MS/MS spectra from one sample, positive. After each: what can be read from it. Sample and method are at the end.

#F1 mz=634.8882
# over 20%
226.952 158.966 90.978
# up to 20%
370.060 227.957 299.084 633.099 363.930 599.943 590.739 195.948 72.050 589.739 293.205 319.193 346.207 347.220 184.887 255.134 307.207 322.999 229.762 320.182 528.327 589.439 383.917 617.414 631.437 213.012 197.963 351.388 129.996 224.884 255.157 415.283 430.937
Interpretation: Reads as inorganic or metal-containing ion. This scan alone may not settle the call. Confidence 0.72. It comes off at 570 s.

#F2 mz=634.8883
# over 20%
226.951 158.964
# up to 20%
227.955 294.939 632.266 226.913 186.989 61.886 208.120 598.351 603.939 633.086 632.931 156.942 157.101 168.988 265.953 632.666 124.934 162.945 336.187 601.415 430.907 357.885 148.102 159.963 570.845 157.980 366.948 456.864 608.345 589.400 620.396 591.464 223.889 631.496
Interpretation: Reads as inorganic or metal-containing ion. Confidence 0.65. It comes off at 575 s.

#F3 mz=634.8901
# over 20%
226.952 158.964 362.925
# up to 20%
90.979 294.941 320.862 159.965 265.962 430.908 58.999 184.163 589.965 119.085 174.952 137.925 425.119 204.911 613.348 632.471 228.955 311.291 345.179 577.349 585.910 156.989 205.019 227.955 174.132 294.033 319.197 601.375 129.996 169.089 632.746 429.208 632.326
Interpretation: Reads as inorganic or metal-containing ion. This scan alone may not settle the call. Confidence 0.78. It comes off at 574 s.

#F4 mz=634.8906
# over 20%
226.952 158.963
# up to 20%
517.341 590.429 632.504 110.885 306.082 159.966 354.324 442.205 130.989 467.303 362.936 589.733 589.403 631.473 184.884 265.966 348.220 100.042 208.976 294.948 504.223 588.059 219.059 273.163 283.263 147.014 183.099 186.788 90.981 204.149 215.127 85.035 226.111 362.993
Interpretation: Reads as inorganic or metal-containing ion. This scan alone may not settle the call. Confidence 0.73. It comes off at 569 s.

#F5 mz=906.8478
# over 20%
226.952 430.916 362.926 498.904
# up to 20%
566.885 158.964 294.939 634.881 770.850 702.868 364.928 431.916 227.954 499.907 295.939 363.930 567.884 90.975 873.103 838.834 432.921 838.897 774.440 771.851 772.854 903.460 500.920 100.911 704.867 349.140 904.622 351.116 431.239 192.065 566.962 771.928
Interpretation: Reads as salt cluster ion (C15H19O26Na11K+). Confidence 0.54. It comes off at 578 s.

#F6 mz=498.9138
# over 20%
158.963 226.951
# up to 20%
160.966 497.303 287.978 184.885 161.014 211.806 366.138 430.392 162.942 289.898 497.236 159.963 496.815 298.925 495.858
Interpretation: Reads as inorganic or metal-containing ion. Confidence 0.80. It comes off at 574 s.

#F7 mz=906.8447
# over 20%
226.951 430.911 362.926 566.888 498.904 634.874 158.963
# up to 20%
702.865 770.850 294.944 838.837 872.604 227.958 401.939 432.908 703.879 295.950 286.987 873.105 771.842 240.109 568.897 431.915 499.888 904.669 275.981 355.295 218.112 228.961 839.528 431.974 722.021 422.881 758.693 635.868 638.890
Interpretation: Best ion formula, uncertain: C57H112NO6+. This scan alone may not settle the call. Much of the strong signal is not assigned to this ion. It comes off at 576 s.

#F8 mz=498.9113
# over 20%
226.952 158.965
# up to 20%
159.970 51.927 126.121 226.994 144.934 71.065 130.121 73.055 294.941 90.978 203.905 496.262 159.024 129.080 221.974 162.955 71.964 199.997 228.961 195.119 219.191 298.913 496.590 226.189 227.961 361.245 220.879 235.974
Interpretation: Reads as inorganic or metal-containing ion. Confidence 0.65. It comes off at 577 s.

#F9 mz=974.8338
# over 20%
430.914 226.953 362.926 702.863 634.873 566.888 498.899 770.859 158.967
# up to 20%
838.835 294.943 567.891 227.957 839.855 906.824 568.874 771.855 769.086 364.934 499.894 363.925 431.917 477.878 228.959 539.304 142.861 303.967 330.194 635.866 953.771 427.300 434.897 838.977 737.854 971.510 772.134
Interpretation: Best ion formula, uncertain: C58H113NNaO8+. This ion alone may not settle the call. Much of the strong signal is not assigned to this ion. It comes off at 577 s.

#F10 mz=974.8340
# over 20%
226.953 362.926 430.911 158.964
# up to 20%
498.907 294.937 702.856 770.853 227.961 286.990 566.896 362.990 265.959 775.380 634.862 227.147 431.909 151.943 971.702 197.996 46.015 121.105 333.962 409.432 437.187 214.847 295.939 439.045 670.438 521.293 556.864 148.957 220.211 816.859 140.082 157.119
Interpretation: Best ion formula, uncertain: C58H113NNaO8+. This ion alone may not settle the call. Much of the strong signal is not assigned to this ion. It comes off at 576 s.

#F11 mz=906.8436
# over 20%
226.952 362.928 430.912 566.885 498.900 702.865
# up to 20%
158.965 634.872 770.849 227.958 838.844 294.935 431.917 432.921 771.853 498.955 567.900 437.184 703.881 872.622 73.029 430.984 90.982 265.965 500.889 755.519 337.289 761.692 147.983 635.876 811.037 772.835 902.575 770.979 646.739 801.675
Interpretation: Best ion formula, uncertain: C57H112NO6+. This scan alone may not settle the call. Much of the strong signal is not assigned to this ion. It comes off at 579 s.

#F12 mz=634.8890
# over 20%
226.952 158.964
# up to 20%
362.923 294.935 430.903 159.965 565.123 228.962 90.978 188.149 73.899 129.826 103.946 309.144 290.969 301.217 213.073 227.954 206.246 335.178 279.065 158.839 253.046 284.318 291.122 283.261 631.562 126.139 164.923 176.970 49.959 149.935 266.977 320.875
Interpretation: Reads as inorganic or metal-containing ion. Confidence 0.80. It comes off at 577 s.

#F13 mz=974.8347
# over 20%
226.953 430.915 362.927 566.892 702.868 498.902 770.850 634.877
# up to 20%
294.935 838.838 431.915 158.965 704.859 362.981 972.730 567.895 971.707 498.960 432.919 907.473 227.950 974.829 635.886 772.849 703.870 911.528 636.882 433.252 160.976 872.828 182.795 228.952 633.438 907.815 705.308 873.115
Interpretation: Best ion formula, uncertain: C58H113NNaO8+. This ion alone may not settle the call. Much of the strong signal is not assigned to this ion. It comes off at 578 s.

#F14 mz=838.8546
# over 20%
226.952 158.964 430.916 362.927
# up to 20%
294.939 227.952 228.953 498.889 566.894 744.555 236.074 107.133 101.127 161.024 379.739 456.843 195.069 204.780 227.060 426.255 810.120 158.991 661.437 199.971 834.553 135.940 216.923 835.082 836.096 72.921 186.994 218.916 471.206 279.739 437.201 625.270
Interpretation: Reads as salt cluster ion (C12H8O20F6Na11+). Confidence 0.89. It comes off at 574 s.

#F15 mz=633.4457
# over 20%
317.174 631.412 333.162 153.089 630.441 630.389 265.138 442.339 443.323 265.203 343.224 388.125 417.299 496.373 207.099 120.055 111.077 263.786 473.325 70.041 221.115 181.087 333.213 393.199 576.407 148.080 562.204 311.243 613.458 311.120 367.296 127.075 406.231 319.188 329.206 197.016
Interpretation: Best ion formula, uncertain: C34H66O8P+. This ion alone may not settle the call. It comes off at 387 s.

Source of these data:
Source given for the study: LapTop
MS platform: maXis
Study design: 47 runs from 96-well plate positions, measured on a maXis instrument.
Title: LapTop v2
MassIVE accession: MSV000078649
